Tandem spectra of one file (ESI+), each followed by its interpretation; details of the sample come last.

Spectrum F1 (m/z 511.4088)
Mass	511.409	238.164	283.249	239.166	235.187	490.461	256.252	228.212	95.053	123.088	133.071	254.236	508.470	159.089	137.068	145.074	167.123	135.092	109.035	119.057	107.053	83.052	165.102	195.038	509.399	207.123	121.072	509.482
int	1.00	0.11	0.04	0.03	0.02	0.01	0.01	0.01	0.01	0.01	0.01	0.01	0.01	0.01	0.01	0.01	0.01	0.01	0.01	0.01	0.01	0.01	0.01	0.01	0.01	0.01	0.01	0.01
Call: Low-mass fragments fit 165.102 C9H13N2O+, 135.092 C8H11N2+. No formula scored well. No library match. Observed at 627 s.

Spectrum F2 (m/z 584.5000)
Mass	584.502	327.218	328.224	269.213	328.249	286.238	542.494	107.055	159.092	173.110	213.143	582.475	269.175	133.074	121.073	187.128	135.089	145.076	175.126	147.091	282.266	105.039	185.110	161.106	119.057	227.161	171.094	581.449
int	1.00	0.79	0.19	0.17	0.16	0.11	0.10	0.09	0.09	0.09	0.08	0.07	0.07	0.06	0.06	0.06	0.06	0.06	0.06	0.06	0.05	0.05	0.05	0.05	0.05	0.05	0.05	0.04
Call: No formula scored well. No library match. Observed at 676 s.

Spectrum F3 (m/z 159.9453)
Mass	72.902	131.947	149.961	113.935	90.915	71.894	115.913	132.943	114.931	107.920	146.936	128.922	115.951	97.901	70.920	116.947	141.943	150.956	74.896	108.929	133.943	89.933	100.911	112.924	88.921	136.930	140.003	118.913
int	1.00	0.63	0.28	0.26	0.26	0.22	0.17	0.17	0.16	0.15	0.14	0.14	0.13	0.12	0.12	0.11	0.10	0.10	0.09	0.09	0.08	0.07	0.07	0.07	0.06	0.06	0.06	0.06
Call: Reads as inorganic or metal-containing ion. Observed at 752 s.

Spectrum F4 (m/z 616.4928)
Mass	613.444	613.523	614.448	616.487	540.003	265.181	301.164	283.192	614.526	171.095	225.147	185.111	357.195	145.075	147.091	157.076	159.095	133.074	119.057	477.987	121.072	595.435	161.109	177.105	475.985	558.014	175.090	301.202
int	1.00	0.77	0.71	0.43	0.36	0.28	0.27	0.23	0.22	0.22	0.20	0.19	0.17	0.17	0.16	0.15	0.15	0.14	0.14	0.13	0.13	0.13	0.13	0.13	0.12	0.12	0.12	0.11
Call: No formula scored well. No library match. Observed at 582 s.

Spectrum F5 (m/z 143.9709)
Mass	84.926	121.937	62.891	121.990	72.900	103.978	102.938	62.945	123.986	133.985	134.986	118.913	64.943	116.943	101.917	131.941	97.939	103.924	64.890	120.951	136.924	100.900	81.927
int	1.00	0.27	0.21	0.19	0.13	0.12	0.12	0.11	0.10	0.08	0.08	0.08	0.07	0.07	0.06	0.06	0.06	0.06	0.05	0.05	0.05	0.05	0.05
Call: Reads as inorganic or metal-containing ion. Observed at 741 s.

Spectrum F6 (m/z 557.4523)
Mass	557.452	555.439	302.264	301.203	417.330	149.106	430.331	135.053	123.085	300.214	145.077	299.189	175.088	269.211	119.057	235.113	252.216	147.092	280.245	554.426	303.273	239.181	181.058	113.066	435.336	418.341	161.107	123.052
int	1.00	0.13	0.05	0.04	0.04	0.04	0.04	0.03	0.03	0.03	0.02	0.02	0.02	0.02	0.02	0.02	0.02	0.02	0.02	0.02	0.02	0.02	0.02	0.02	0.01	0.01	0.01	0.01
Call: No formula scored well. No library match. Observed at 639 s.

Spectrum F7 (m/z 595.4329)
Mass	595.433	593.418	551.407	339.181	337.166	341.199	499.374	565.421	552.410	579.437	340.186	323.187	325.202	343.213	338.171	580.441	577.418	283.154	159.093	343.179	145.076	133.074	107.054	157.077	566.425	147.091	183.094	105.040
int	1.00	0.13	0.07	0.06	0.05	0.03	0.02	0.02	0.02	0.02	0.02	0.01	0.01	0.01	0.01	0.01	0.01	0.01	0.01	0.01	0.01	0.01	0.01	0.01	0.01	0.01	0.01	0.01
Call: Losses from the precursor: CH2O to 565.421. No formula scored well. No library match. Observed at 585 s.

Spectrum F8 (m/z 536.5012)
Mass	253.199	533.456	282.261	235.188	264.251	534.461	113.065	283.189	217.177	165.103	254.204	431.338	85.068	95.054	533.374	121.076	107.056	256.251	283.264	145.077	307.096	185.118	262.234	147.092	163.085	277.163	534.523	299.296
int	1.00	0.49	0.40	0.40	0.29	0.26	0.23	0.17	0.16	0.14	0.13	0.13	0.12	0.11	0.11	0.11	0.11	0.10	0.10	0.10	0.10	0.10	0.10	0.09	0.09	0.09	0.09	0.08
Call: No formula scored well. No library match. Observed at 647 s.

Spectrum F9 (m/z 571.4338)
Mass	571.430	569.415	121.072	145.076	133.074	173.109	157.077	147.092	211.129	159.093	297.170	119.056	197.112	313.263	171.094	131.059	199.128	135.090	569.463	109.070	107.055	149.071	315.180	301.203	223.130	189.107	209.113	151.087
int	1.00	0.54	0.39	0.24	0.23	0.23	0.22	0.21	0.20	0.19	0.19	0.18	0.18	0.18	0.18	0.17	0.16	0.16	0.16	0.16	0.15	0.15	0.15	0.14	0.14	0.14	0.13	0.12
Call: Low-mass fragments fit 151.087 C8H11N2O+. No formula scored well. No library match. Observed at 584 s.

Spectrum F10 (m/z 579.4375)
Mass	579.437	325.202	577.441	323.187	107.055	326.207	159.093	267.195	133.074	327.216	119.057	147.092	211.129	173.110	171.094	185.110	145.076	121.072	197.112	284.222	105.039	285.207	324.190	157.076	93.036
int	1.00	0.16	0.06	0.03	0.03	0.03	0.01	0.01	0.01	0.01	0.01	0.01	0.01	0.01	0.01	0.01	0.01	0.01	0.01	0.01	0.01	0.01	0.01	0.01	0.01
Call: No formula scored well. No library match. Observed at 610 s.

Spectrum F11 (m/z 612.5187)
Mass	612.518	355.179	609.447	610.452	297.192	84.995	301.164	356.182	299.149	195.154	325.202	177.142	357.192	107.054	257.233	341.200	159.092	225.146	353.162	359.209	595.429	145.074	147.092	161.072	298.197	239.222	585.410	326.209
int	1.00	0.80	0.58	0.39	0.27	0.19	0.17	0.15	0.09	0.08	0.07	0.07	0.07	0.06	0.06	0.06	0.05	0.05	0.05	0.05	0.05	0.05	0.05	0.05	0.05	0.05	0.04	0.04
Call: No formula scored well. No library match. Observed at 580 s.

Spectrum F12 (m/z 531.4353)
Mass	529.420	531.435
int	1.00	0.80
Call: Candidate ion formulas, none certain: C33H59N2OS+ 0.09. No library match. Observed at 609 s.

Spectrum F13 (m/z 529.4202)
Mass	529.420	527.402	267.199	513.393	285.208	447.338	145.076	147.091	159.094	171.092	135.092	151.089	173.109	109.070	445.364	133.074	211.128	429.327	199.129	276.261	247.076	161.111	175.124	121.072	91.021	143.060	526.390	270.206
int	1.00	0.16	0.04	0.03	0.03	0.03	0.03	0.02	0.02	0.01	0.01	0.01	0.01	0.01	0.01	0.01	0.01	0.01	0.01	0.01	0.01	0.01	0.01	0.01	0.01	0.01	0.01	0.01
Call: Low-mass fragments fit 135.092 C8H11N2+. No formula scored well. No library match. Observed at 589 s.

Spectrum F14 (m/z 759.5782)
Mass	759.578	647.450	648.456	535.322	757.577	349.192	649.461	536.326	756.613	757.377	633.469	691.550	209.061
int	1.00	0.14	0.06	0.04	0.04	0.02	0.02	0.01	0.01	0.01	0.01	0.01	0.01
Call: Best ion formula, uncertain: C46H79O8+. Observed at 719 s.

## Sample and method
Organism: Lobophytum sp.
Acquired on: maXis
Material: soft coral extract
Title: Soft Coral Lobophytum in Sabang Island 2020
